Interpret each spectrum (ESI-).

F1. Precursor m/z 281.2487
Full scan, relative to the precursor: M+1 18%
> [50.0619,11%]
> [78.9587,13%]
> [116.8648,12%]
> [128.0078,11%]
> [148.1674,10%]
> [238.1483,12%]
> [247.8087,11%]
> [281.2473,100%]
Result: Ion formula probably C18H33O2-. Eluted at 10.0 min. Collision energy 35.

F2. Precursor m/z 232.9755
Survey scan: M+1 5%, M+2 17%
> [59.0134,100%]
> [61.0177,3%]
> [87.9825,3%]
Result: Fragments with one fitting formula: 59.0134 C2H3O2-. Ranked ion formulas (unconfirmed): C7H5O7S- (score 0.43, explains 63%). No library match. Eluted at 10.0 min. Collision energy 35.

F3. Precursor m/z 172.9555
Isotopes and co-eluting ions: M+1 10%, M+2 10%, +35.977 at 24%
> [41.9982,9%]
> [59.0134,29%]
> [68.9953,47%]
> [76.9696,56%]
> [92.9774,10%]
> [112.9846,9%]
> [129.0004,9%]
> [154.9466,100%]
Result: Ion formula probably C2H5O5S2-. Eluted at 10.0 min. Collision energy 35.
Peaks:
  154.9466 C2H3O4S2-
  76.9696 CHO2S-
  59.0134 C2H3O2-

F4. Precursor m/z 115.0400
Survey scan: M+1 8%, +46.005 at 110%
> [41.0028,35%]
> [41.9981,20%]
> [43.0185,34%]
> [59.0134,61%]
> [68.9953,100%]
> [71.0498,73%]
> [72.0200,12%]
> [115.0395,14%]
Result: The ion is C5H7O3-. Eluted at 10.0 min. Collision energy 35.
Peaks:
  115.0395 precursor
  71.0498 C4H7O-
  59.0134 C2H3O2-
  43.0185 C2H3O-
  41.0028 C2HO-

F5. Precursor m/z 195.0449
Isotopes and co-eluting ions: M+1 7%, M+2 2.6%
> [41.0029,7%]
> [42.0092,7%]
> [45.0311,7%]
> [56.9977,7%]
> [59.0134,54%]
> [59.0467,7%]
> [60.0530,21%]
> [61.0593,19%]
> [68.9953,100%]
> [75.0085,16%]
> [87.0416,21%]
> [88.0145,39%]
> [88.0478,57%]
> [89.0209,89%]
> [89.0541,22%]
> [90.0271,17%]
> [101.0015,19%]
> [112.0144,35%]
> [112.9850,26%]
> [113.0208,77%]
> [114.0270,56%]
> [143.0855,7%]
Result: Fragments with one fitting formula: 75.0085 C2H3O3-, 59.0134 C2H3O2-, 56.9977 C2HO2-, 41.0029 C2HO-. No formula scored well. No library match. Eluted at 10.0 min. Collision energy 35.

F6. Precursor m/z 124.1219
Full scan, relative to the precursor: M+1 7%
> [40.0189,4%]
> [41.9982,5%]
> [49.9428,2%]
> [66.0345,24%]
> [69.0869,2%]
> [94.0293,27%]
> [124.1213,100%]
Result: No formula scored well. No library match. Eluted at 10.0 min. Collision energy 35.

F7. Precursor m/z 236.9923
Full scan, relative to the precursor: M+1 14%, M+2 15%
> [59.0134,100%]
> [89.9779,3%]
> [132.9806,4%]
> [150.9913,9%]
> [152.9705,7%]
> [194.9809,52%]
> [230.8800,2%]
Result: Reads as inorganic or metal-containing ion. Eluted at 10.0 min. Collision energy 35.

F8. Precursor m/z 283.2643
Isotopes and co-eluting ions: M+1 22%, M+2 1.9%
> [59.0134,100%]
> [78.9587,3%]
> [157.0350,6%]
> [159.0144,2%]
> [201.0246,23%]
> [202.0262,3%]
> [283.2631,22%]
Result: Likely formula C18H36O2 ([M-H]-, ion C18H35O2-). Eluted at 10.0 min. Collision energy 35.
Chance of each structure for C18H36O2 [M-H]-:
  stearic acid, CCCCCCCCCCCCCCCCCC(=O)O, p=0.21
  Palmityl acetate, CCCCCCCCCCCCCCCCOC(C)=O, p=0.07
  not listed, p=0.72
Peaks:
  283.2631 precursor
  59.0134 C2H3O2-

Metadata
Species: Homo sapiens
Acquired on: Thermo Orbitrap Fusion Lumos Tribrid
Study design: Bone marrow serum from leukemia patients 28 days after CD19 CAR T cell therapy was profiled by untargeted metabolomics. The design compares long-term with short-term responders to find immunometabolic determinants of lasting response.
This injection: material: bone marrow serum; clinical group: leukemia, short-term responder to CD19 CAR T therapy; treatment: CD19 CAR T cell therapy; time: day 28 after CAR T infusion; method: HILIC negative
Study: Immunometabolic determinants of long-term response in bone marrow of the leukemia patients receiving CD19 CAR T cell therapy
